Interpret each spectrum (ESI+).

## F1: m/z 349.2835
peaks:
  - [349.284, 100, "C19H38N2NaO2+ (precursor)"]
  - [95.086, 50, "C7H11+"]
  - [83.086, 49, "C6H11+"]
  - [69.071, 43, "C5H9+"]
  - [81.071, 39, "C6H9+"]
  - [71.086, 28, "C5H11+"]
  - [97.102, 26, "C7H13+"]
  - [109.102, 26, "C8H13+"]
  - [313.274, 24]
  - [67.055, 21, "C5H7+"]
  - [57.071, 20, "C4H9+"]
  - [133.102, 20, "C10H13+"]
  - [263.237, 19]
  - [121.102, 18, "C9H13+"]
  - [93.071, 17, "C7H9+"]
  - [119.086, 17, "C9H11+"]
  - [123.117, 16, "C9H15+"]
  - [105.071, 14, "C8H9+"]
ID: C19H38N2NaO2+; most likely C19H38N2O2 as [M+Na]+. No structure assigned. This ion alone may not settle the call. Observed at 5.2 min.

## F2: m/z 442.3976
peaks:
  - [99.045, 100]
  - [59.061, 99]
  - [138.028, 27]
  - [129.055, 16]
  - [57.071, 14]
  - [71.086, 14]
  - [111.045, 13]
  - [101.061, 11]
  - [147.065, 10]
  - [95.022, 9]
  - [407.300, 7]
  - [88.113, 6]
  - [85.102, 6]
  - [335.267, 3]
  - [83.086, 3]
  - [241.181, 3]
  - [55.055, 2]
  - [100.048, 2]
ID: Best ion formula, uncertain: C27H53O4+. What was isolated is the M+1 isotope of that ion. Observed at 5.2 min.

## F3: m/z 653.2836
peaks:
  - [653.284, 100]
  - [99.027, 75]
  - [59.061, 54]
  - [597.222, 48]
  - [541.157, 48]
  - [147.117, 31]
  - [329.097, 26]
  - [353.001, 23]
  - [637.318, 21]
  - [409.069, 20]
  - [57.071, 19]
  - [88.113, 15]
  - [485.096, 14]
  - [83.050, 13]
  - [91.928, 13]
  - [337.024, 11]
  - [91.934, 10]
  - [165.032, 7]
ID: Precursor loses C4H8 to 597.222. Fragments with one fitting formula: 88.113 C5H14N+, 59.061 C2H7N2+, 57.071 C4H9+. No formula scored well. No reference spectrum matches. Observed at 5.1 min.

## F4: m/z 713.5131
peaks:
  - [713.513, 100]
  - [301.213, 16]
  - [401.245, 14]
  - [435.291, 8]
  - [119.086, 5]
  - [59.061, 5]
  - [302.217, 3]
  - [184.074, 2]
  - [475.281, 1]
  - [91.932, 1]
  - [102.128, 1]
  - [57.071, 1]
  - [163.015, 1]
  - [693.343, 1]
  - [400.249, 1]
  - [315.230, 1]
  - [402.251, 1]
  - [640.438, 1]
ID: Fragments with one fitting formula: 119.086 C9H11+, 102.128 C6H16N+, 59.061 C2H7N2+, 57.071 C4H9+. No formula scored well. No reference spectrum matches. Observed at 5.3 min.

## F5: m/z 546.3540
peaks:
  - [104.108, 100, "C5H14NO+"]
  - [546.355, 60, "C26H54NNaO7P+ (precursor)"]
  - [487.281, 52, "C23H45NaO7P+ (loss of C3H9N)"]
  - [146.982, 22, "C2H5NaO4P+"]
  - [86.097, 22, "C5H12N+"]
  - [341.306, 9, "C21H41O3+"]
  - [488.285, 7]
  - [88.113, 6, "C5H14N+"]
  - [71.087, 4]
  - [105.111, 4]
  - [57.071, 3]
  - [85.102, 2]
  - [95.086, 2]
  - [60.082, 2]
  - [71.074, 2]
ID: C26H54NNaO7P+; most likely C26H54NO7P as [M+Na]+. No structure assigned. Observed at 5.2 min.

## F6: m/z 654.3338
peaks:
  - [637.307, 100, "C33H51O8P2+ (loss of NH3)"]
  - [638.310, 25]
  - [337.024, 21]
  - [393.087, 17, "C15H23O8P2+"]
  - [147.117, 16, "C11H15+"]
  - [83.050, 10, "C5H7O+"]
  - [57.071, 10, "C4H9+"]
  - [581.244, 8, "C29H43O8P2+ (loss of C4H11N)"]
  - [525.181, 5, "C25H35O8P2+"]
  - [260.993, 4, "C5H11O8P2+"]
  - [91.055, 3]
  - [469.119, 2]
  - [251.047, 2]
  - [449.149, 2]
ID: Tentatively CC(C)(C)c1ccc(OP2(=O)OCC3(CO2)COP(=O)(Oc2ccc(C(C)(C)C)cc2C(C)(C)C)OC3)c(C(C)(C)C)c1 (C33H50O8P2, [M+NH4]+). Observed at 5.2 min.
Structure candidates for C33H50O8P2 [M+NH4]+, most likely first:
- CC(C)(C)c1ccc(OP2(=O)OCC3(CO2)COP(=O)(Oc2ccc(C(C)(C)C)cc2C(C)(C)C)OC3)c(C(C)(C)C)c1 0.63
- none of these 0.37

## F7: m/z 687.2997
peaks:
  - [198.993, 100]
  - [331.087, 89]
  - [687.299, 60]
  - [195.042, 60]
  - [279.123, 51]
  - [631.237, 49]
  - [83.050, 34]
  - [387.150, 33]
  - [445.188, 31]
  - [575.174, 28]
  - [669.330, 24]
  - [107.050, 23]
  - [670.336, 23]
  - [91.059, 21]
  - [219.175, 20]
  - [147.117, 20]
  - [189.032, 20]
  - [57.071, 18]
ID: Precursor loses C4H8 to 631.237. Fragments with one fitting formula: 57.071 C4H9+. No formula scored well. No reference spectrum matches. Observed at 5.2 min.

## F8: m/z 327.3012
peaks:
  - [327.301, 100, "C19H39N2O2+ (precursor)"]
  - [295.275, 73, "C18H35N2O+ (loss of CH4O)"]
  - [85.066, 40, "C5H9O+"]
  - [296.278, 11]
  - [70.066, 10, "C4H8N+"]
  - [310.311, 9]
  - [95.086, 9, "C7H11+"]
  - [109.102, 8, "C8H13+"]
  - [81.071, 8, "C6H9+"]
  - [73.040, 6, "C2H5N2O+"]
  - [85.040, 6, "C3H5N2O+"]
  - [252.269, 5, "C17H34N+ (loss of C2H5NO2)"]
  - [55.055, 4, "C4H7+"]
  - [83.086, 4, "C6H11+"]
  - [69.071, 4, "C5H9+"]
  - [97.102, 4, "C7H13+"]
  - [67.055, 2]
  - [71.086, 2]
ID: C19H39N2O2+; most likely C19H38N2O2 as [M+H]+. No structure assigned. Observed at 5.2 min.

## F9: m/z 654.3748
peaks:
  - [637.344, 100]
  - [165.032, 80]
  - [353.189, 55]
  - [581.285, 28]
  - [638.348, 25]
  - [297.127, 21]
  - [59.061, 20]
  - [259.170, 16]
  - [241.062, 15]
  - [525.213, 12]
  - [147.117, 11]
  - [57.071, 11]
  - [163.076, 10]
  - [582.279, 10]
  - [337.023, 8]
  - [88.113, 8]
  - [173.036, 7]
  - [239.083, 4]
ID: Fragments with one fitting formula: 147.117 C11H15+, 88.113 C5H14N+, 59.061 C2H7N2+, 57.071 C4H9+. No formula scored well. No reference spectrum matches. Observed at 5.1 min.

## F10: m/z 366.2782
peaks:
  - [263.238, 100]
  - [83.086, 68, "C6H11+"]
  - [69.071, 62, "C5H9+"]
  - [97.102, 60, "C7H13+"]
  - [245.227, 57]
  - [81.071, 42, "C6H9+"]
  - [95.086, 42, "C7H11+"]
  - [281.249, 41]
  - [88.113, 38]
  - [109.102, 31, "C8H13+"]
  - [111.118, 29, "C8H15+"]
  - [133.102, 24, "C10H13+"]
  - [67.055, 22, "C5H7+"]
  - [121.102, 22, "C9H13+"]
  - [147.117, 19, "C11H15+"]
  - [107.086, 19, "C8H11+"]
  - [57.071, 18, "C4H9+"]
  - [119.086, 18, "C9H11+"]
ID: The ion is C19H41ClNO3+. This ion alone may not settle the call. Observed at 5.2 min.

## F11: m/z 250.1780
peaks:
  - [250.178, 100, "C13H25NNaO2+ (precursor)"]
  - [132.139, 50, "C7H18NO+"]
  - [118.123, 20, "C6H16NO+"]
  - [149.024, 17]
  - [86.097, 11, "C5H12N+"]
  - [133.142, 7]
  - [91.931, 6]
  - [81.071, 5, "C6H9+"]
  - [132.905, 5]
  - [67.055, 4, "C5H7+"]
  - [95.086, 2]
  - [118.086, 1]
  - [94.027, 1]
  - [119.126, 1]
  - [135.117, 1]
  - [109.102, 1]
ID: Best ion formula, uncertain: C13H25NNaO2+. This ion alone may not settle the call. Observed at 5.3 min.

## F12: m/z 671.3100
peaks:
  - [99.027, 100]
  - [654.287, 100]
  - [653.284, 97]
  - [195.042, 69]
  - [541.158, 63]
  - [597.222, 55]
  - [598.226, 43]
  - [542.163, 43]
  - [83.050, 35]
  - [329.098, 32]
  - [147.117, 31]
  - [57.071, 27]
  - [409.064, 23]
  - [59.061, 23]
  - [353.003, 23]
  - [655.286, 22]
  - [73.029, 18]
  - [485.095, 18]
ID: Precursor loses NH3 to 654.287. Fragments with one fitting formula: 147.117 C11H15+, 73.029 C3H5O2+, 59.061 C2H7N2+, 57.071 C4H9+. Tentative formulas, best first: C34H47N4O8S+ (score 0.09, explains 100%). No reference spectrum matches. Observed at 5.2 min.

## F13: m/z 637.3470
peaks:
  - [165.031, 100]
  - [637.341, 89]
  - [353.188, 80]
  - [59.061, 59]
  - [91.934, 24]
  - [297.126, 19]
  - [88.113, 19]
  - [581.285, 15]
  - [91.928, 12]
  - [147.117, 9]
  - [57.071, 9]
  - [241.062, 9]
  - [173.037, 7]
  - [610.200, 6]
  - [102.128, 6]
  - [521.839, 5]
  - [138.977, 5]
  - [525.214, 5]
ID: Precursor loses C4H8 to 581.285. Fragments with one fitting formula: 147.117 C11H15+, 102.128 C6H16N+, 88.113 C5H14N+, 59.061 C2H7N2+, 57.071 C4H9+. No formula scored well. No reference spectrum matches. Observed at 5.1 min.

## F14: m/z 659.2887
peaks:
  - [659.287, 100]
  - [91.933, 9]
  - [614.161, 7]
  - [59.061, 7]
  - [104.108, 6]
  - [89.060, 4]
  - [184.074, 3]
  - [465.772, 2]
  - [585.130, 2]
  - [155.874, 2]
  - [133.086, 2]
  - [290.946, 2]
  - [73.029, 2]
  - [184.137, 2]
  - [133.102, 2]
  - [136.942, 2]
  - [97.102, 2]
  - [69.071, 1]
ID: Fragments with one fitting formula: 133.102 C10H13+, 104.108 C5H14NO+, 97.102 C7H13+, 89.060 C4H9O2+, 73.029 C3H5O2+, 69.071 C5H9+, 59.061 C2H7N2+. Possible markers: 104.108 (choline), 89.060 (polyethylene glycol unit). No formula scored well. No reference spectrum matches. Observed at 5.2 min.

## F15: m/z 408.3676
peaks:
  - [195.123, 100, "C8H19O5+"]
  - [89.060, 78]
  - [133.086, 34]
  - [107.071, 7, "C4H11O3+"]
  - [177.112, 6]
  - [151.097, 6, "C6H15O4+"]
  - [73.029, 6, "C3H5O2+"]
  - [91.930, 6]
  - [196.127, 5]
  - [59.061, 3]
  - [71.086, 3]
  - [391.345, 2]
  - [363.312, 2]
  - [57.071, 2]
ID: Tentatively 2-[2-[2-(2-tetradecoxyethoxy)ethoxy]ethoxy]ethanol, CCCCCCCCCCCCCCOCCOCCOCCOCCO or a related isomer (C22H46O5, [M+NH4]+). Observed at 5.1 min.
Structure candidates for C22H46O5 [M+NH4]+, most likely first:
- 2-[2-[2-(2-tetradecoxyethoxy)ethoxy]ethoxy]ethanol, CCCCCCCCCCCCCCOCCOCCOCCOCCO 0.63
- none of these 0.37

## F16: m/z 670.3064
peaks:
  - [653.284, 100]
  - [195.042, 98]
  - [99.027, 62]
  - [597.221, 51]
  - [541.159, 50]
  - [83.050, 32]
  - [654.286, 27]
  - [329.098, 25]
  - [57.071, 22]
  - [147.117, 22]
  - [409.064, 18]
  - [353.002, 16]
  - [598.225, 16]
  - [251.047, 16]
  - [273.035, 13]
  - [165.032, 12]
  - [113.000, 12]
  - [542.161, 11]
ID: Precursor loses NH3 to 653.284. Fragments with one fitting formula: 57.071 C4H9+. No formula scored well. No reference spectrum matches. Observed at 5.2 min.

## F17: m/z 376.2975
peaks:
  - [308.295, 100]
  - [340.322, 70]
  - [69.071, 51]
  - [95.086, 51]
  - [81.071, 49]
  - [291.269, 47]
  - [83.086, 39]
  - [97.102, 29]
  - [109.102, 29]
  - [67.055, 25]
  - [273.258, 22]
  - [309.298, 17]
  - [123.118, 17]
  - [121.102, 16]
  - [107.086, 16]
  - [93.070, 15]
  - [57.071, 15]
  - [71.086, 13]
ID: Precursor loses HCl to 340.322. Fragments with one fitting formula: 123.118 C9H15+, 121.102 C9H13+, 109.102 C8H13+, 107.086 C8H11+, 97.102 C7H13+, 95.086 C7H11+, 93.070 C7H9+, 83.086 C6H11+, 81.071 C6H9+, 71.086 C5H11+, 69.071 C5H9+, 67.055 C5H7+, 57.071 C4H9+. No formula scored well. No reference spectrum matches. Observed at 5.1 min.

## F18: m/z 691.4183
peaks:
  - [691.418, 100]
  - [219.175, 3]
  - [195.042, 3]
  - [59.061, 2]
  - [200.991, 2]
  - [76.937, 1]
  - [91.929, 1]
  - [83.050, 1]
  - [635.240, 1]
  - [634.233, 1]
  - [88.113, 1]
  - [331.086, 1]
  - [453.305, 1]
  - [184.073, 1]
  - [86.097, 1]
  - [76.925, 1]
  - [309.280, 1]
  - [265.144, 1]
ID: Fragments with one fitting formula: 88.113 C5H14N+, 86.097 C5H12N+, 59.061 C2H7N2+. No formula scored well. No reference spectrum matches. Observed at 5.2 min.

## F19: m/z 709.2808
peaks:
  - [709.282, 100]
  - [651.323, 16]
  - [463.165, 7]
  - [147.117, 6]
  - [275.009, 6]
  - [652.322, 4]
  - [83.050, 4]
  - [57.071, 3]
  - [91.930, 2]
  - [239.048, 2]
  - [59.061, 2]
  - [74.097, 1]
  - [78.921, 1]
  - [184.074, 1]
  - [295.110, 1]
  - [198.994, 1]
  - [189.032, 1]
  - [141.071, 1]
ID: Fragments with one fitting formula: 74.097 C4H12N+, 59.061 C2H7N2+, 57.071 C4H9+. No formula scored well. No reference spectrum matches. Observed at 5.2 min.

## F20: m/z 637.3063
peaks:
  - [637.307, 100, "C33H51O8P2+ (precursor)"]
  - [449.150, 24, "C19H31O8P2+"]
  - [83.050, 19, "C5H7O+"]
  - [581.243, 17, "C29H43O8P2+ (loss of C4H8)"]
  - [147.117, 13, "C11H15+"]
  - [57.071, 10, "C4H9+"]
  - [393.087, 6, "C15H23O8P2+"]
  - [337.025, 4]
  - [582.251, 4, "C29H44O8P2+•"]
  - [151.016, 3, "C4H8O4P+"]
  - [239.048, 3]
  - [91.055, 3, "C7H7+"]
  - [525.183, 3, "C25H35O8P2+"]
  - [450.156, 3]
  - [213.069, 2, "C10H14O3P+"]
  - [287.143, 2]
  - [215.144, 2, "C15H19O+"]
  - [159.081, 2, "C11H11O+"]
ID: Best ion formula, uncertain: C33H51O8P2+. Observed at 5.2 min.

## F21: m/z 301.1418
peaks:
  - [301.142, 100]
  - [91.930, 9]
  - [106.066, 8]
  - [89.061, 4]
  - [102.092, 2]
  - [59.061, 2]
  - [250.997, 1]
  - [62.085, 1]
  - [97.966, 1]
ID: Fragments with one fitting formula: 106.066 C7H8N+, 89.061 C4H9O2+, 59.061 C2H7N2+. Possible markers: 89.061 (polyethylene glycol unit). No formula scored well. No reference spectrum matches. Observed at 5.1 min.

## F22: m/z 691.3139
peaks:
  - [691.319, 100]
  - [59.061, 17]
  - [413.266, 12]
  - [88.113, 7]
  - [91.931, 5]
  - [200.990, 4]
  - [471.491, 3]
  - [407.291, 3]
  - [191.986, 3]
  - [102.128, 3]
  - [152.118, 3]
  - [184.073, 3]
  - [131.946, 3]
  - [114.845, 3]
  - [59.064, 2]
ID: Best ion formula, uncertain: C34H54NaO9P2+. This ion alone may not settle the call. Observed at 5.2 min.

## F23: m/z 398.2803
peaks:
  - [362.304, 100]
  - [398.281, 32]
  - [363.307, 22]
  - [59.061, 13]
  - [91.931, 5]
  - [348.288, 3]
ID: Precursor loses HCl to 362.304. Fragments with one fitting formula: 59.061 C2H7N2+. No formula scored well. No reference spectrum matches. Observed at 5.1 min.

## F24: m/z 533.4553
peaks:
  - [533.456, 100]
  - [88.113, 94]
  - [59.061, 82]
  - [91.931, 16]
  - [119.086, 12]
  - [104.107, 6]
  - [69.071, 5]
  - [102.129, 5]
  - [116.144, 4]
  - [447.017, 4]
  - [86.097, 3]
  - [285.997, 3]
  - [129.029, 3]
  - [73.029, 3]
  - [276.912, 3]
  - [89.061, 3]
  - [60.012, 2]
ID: The ion is C32H62NaO4+. This ion alone may not settle the call. Much of the strong signal is not assigned to this ion. Observed at 5.1 min.

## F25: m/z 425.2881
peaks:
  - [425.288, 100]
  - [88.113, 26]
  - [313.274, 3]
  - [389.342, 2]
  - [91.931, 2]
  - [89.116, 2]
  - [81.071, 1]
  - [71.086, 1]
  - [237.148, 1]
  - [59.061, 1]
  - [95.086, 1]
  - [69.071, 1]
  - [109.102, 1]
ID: Fragments with one fitting formula: 88.113 C5H14N+, 81.071 C6H9+. No formula scored well. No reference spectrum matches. Observed at 5.2 min.

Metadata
Organism or sample type: Homo sapiens
Instrument: Q-Exactive
Preparation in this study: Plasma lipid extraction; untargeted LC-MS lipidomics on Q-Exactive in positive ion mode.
Material: plasma
Clinical group: normal control
Method: positive mode LC-MS, Q-Exactive
Study: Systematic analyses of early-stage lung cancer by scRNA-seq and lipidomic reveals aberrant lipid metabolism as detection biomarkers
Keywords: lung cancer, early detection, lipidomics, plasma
